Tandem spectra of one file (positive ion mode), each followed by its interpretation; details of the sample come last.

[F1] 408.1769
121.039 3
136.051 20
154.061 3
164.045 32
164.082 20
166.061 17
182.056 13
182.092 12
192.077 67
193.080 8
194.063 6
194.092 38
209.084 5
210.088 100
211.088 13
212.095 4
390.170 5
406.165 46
Tentative formulas, best first: C16H30N3O7S+ (100% of fragment height). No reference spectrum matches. Observed at 3.2 min.

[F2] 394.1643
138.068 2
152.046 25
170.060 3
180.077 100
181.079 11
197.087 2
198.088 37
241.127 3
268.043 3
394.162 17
Tentative formulas, best first: C15H28N3O7S+ (90% of fragment height). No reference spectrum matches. Observed at 3.3 min.

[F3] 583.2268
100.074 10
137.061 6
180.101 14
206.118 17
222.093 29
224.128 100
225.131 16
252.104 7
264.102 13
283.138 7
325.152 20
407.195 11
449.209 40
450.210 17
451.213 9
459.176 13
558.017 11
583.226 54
Likely COc1ccccc1OCCNCC(COc1cccc2[nH]c3ccccc3c12)OC1OC(C(=O)O)C(O)C(O)C1O or a close isomer (C30H34N2O10, [M+H]+). Observed at 3.5 min.
Peak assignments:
  180.101 = C10H14NO2+
  206.118 = C12H16NO2+
  222.093 = C15H12NO+
  224.128 = C12H18NO3+
  264.102 = C17H14NO2+
  283.138 = C11H23O8+
  325.152 = C16H23NO6+•
  407.195 = C24H27N2O4+
  449.209 = C26H29N2O5+
  459.176 = C23H27N2O8+
  583.226 = C30H35N2O10+ (precursor)
Candidates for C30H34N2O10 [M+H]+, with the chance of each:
  COc1ccccc1OCCNCC(COc1cccc2[nH]c3ccccc3c12)OC1OC(C(=O)O)C(O)C(O)C1O (0.47)
  COc1ccccc1OCCNCC(COC1OC(C(=O)O)C(O)C(O)C1O)Oc1cccc2[nH]c3ccccc3c12 (0.05)
  COc1ccccc1OCCN(CC(O)COc1cccc2[nH]c3ccccc3c12)C1OC(C(=O)O)C(O)C(O)C1O (0.03)
  COc1ccccc1OCCNCC(O)COc1cccc2c1c1ccccc1n2C1OC(C(=O)O)C(O)C(O)C1O (in silico) (0.03)
  something else (0.42)

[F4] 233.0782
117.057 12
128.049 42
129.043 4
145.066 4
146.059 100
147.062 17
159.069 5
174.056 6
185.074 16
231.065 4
Composition C11H14NaO4+; not identified further. This ion alone may not settle the call. Much of the strong signal is not assigned to this ion. Observed at 3.6 min.

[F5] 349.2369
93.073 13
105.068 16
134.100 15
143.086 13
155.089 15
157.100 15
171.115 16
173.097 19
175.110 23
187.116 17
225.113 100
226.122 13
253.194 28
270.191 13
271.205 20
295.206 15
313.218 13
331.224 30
Ion C21H33O4+, likely [M+H]+ of C21H32O4; structure open. Observed at 3.9 min.
Peak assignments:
  143.086 = C11H11+
  157.100 = C12H13+
  173.097 = C12H13O+
  225.113 = C12H17O4+
  253.194 = C19H25+ (C2H8O4 lost)
  271.205 = C19H27O+ (C2H6O3 lost)
  295.206 = C21H27O+ (3 H2O lost)
  313.218 = C21H29O2+ (2 H2O lost)
Candidates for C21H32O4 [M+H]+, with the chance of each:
  17alpha,21-Dihydroxypregnenolone, CC12CCC(O)CC1=CCC1C2CCC2(C)C1CCC2(O)C(=O)CO (0.11)
  3,17,20-trihydroxy-pregn-5-en-11-one, CC(O)C1(O)CCC2C3CC=C4CC(O)CCC4(C)C3C(=O)CC21C (0.10)
  COC(=O)C1(C)CCCC2(C)C3=CCC4CC3(CCC12)CC4(O)CO (0.04)
  CC(=O)C1CCC2(O)C3CC=C4CC(O)CCC4(C)C3CC(O)C12C (0.03)
  something else (0.72)

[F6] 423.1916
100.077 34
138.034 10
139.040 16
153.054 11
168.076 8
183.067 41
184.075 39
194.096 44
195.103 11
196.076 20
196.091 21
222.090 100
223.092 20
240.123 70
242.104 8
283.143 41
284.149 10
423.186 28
Low-mass fragments fit 100.077 C5H10NO+. No formula scored well. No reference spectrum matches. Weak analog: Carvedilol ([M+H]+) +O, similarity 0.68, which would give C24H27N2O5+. Observed at 4.0 min.

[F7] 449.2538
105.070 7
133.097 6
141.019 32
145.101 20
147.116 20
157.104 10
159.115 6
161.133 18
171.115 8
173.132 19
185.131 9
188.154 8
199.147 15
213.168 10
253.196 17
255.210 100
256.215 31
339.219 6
[M+H-H2O]+ of C25H38O8; a weak lead is Androsterone glucuronide, CC12CCC3C(CCC4CC(OC5OC(C(=O)O)C(O)C(O)C5O)CCC43C)C1CCC2=O or something close to it. Likely class: Steroids and steroid derivatives. Observed at 4.0 min.
Peak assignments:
  105.070 = C8H9+
  141.019 = C6H5O4+
  145.101 = C11H13+
  147.116 = C11H15+
  161.133 = C12H17+
  173.132 = C13H17+
  199.147 = C15H19+
  253.196 = C19H25+
  255.210 = C19H27+
Candidates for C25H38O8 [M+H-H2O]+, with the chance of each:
  Androsterone glucuronide, CC12CCC3C(CCC4CC(OC5OC(C(=O)O)C(O)C(O)C5O)CCC43C)C1CCC2=O (0.55)
  CC12CCC3C(CCC4CC(OC(=O)C(O)C(O)C(O)C(O)C=O)CCC43C)C1CCC2=O (0.05)
  5alpha-dihydrotestosterone 17-O-(beta-glucuronate), CC12CCC(=O)CC1CCC1C2CCC2(C)C(OC3OC(C(=O)O)C(O)C(O)C3O)CCC12 (0.05)
  something else (0.35)

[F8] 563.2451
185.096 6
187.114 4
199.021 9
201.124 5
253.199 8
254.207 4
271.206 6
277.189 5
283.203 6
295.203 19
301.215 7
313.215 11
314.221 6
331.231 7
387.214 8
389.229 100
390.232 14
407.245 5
Ion C27H40NaO11+, likely [M+Na]+ of C27H40O11; structure open. Likely class: Steroids and steroid derivatives. This ion alone may not settle the call. Observed at 4.0 min.
Peak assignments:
  185.096 = C13H13O+
  199.021 = C6H8NaO6+
  201.124 = C12H18NaO+
  271.206 = C19H27O+
  283.203 = C18H28NaO+
  387.214 = C21H32NaO5+
  389.229 = C21H34NaO5+
  407.245 = C23H35O6+

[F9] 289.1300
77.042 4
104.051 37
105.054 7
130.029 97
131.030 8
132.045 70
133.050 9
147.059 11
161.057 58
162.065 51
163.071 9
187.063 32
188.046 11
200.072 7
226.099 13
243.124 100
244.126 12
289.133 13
Ion C14H17N4O3+, likely [M+H]+ of C14H16N4O3; structure open. Observed at 4.0 min.
Peak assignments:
  132.045 = C8H6NO+
  161.057 = C8H7N3O+•
  162.065 = C8H8N3O+
  188.046 = C9H6N3O2+
  200.072 = C12H10NO2+ (C2H7N3O lost)
  226.099 = C13H12N3O+ (CH5NO2 lost)
  243.124 = C13H15N4O+ (CH2O2 lost)

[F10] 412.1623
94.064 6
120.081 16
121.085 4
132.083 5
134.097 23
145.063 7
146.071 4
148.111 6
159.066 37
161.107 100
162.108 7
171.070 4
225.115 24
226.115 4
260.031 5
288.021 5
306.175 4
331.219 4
Low-mass fragments fit 134.097 C9H12N+, 120.081 C8H10N+. No formula scored well. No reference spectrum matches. Observed at 4.0 min.

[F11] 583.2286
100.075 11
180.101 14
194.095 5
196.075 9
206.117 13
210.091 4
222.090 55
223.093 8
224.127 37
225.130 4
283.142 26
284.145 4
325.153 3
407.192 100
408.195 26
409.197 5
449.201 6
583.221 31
Ion C30H35N2O10+, likely [M+H]+ of C30H34N2O10; structure open. Observed at 4.1 min.
Peak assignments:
  100.075 = C5H10NO+
  180.101 = C10H14NO2+
  194.095 = C14H12N+
  196.075 = C13H10NO+
  206.117 = C12H16NO2+
  222.090 = C15H12NO+
  224.127 = C12H18NO3+
  283.142 = C17H19N2O2+
Candidates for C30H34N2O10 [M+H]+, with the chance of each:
  COc1ccccc1OCCNCC(COc1cccc2[nH]c3ccccc3c12)OC1OC(C(=O)O)C(O)C(O)C1O (0.30)
  COc1ccccc1OCCN(CC(O)COc1cccc2[nH]c3ccccc3c12)C1OC(C(=O)O)C(O)C(O)C1O (0.24)
  COc1ccccc1OCCNCC(O)COc1cccc2c1c1ccccc1n2C1OC(C(=O)O)C(O)C(O)C1O (in silico) (0.04)
  COc1ccccc1OCCNCC(COC1OC(C(=O)O)C(O)C(O)C1O)Oc1cccc2[nH]c3ccccc3c12 (0.03)
  something else (0.39)

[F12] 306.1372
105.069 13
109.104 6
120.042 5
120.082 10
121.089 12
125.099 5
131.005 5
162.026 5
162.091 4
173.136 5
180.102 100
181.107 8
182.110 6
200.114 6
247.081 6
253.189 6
Low-mass fragments fit 120.082 C8H10N+. Tentative formulas, best first: C13H24NO5S+ (61% of fragment height). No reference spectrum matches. Observed at 4.2 min.

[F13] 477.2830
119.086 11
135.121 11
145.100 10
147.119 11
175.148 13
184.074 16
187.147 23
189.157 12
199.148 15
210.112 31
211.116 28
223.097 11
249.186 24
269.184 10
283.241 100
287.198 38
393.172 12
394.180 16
Ion formula probably C27H41O7+. Observed at 4.2 min.
Peak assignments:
  119.086 = C9H11+
  145.100 = C11H13+
  175.148 = C13H19+
  184.074 = C9H12O4+•
  187.147 = C14H19+
  199.148 = C15H19+
  223.097 = C12H15O4+
  249.186 = C16H25O2+
  283.241 = C21H31+

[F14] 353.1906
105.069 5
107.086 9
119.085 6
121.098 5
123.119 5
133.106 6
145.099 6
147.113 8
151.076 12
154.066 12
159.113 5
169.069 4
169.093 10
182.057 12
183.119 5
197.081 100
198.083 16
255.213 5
Low-mass fragments fit 119.085 C9H11+, 107.086 C8H11+. No formula scored well. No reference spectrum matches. Observed at 4.3 min.

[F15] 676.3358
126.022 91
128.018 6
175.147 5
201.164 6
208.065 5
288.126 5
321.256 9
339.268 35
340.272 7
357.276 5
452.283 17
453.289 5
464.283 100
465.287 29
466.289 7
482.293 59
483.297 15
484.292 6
Ion C32H54NO12S+, likely [M+H]+ of C32H53NO12S; structure open. Likely class: Steroids and steroid derivatives. Observed at 4.5 min.
Peak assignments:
  126.022 = C2H8NO3S+
  128.018 = CH6NO6+
  175.147 = C13H19+
  201.164 = C15H21+
  208.065 = C7H14NO4S+
  288.126 = C13H22NO4S+
  321.256 = C24H33+
  339.268 = C24H35O+
  357.276 = C24H37O2+
Candidates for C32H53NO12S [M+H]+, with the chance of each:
  CC(CCC(=O)NCCS(=O)(=O)O)C1CCC2C3CCC4CC(OC5OC(C(=O)O)C(O)C(O)C5O)CCC4(CO)C3CCC12C (in silico) (0.05)
  CC(CCC(=O)NCCS(=O)(=O)O)C1CCC2C3C(OC4OC(C(=O)O)C(O)C(O)C4O)CC4CC(O)CCC4(C)C3CCC12C (in silico) (0.04)
  CC(CCC(=O)NCCS(=O)(=O)O)C1CCC2C3CC(O)C4CC(OC5OC(C(=O)O)C(O)C(O)C5O)CCC4(C)C3CCC12C (0.03)
  something else (0.88)

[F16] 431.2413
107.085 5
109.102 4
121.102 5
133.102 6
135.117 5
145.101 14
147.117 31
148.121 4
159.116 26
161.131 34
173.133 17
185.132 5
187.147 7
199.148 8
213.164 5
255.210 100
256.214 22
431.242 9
Likely Androsterone glucuronide, CC12CCC3C(CCC4CC(OC5OC(C(=O)O)C(O)C(O)C5O)CCC43C)C1CCC2=O or a close isomer (C25H38O8, [M+H-2H2O]+). Likely class: Steroids and steroid derivatives. Observed at 4.8 min.
Peak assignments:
  107.085 = C8H11+
  109.102 = C8H13+
  121.102 = C9H13+
  133.102 = C10H13+
  135.117 = C10H15+
  145.101 = C11H13+
  147.117 = C11H15+
  159.116 = C12H15+
  161.131 = C12H17+
  173.133 = C13H17+
  185.132 = C14H17+
  187.147 = C14H19+
  199.148 = C15H19+
  213.164 = C16H21+
  255.210 = C19H27+
  431.242 = C25H35O6+ (precursor)
Candidates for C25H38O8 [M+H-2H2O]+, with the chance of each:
  Androsterone glucuronide, CC12CCC3C(CCC4CC(OC5OC(C(=O)O)C(O)C(O)C5O)CCC43C)C1CCC2=O (0.82)
  5alpha-dihydrotestosterone 17-O-(beta-glucuronate), CC12CCC(=O)CC1CCC1C2CCC2(C)C(OC3OC(C(=O)O)C(O)C(O)C3O)CCC12 (0.06)
  something else (0.12)

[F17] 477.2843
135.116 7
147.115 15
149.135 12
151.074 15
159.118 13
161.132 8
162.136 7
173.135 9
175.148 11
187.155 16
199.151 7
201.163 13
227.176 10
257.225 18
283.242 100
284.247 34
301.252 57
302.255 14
Ion formula probably C27H41O7+. This ion alone may not settle the call. Observed at 5.5 min.
Peak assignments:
  135.116 = C10H15+
  159.118 = C12H15+
  161.132 = C12H17+
  175.148 = C13H19+
  201.163 = C15H21+
  257.225 = C19H29+
  283.242 = C21H31+
  301.252 = C21H33O+

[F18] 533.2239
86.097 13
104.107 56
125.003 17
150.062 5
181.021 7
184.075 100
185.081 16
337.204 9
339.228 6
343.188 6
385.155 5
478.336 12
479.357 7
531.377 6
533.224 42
Low-mass fragments fit 104.107 C5H14NO+, 86.097 C5H12N+. No formula scored well. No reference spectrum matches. Observed at 7.1 min.

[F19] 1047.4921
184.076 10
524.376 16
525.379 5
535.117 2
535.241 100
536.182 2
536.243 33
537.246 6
Ion formula probably C64H66F2N4NaO6+. This ion alone may not settle the call. Much of the strong signal is not assigned to this ion. Observed at 7.2 min.

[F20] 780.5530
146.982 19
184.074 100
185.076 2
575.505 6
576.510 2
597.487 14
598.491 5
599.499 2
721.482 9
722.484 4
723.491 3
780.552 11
Ion formula probably C42H80NNaO8P+. Observed at 9.7 min.
Peak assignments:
  146.982 = C2H5NaO4P+
  721.482 = C39H71NaO8P+ (C3H9N lost)
  780.552 = C42H80NNaO8P+ (precursor)

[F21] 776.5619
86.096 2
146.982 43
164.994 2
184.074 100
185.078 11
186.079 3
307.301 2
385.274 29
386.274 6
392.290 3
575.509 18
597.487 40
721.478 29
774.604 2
Ion formula probably C45H79NO7P+. Observed at 9.7 min.
Peak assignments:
  184.074 = C5H15NO4P+
  385.274 = C25H37O3+

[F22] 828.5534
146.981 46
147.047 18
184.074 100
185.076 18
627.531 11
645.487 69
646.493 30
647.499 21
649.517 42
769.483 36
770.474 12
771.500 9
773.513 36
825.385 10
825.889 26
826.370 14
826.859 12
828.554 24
Likely the lipid PC 40:9 (C48H78NO8P, [M+H]+). Observed at 9.9 min.
Peak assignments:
  184.074 = C5H15NO4P+
  769.483 = C45H70O8P+ (C3H9N lost)
  770.474 = C44H69NO8P+ (C4H10 lost)
  771.500 = C45H72O8P+ (C3H7N lost)
  773.513 = C45H74O8P+ (C3H5N lost)
  828.554 = C48H79NO8P+ (precursor)

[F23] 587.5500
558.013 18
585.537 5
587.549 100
Ion formula probably C36H72N2NaO2+. This ion alone may not settle the call. Observed at 10.5 min.

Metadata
Organism or sample type: Homo sapiens
Instrument: maXis
Material: plasma
Study: S aureus infection biomarkers
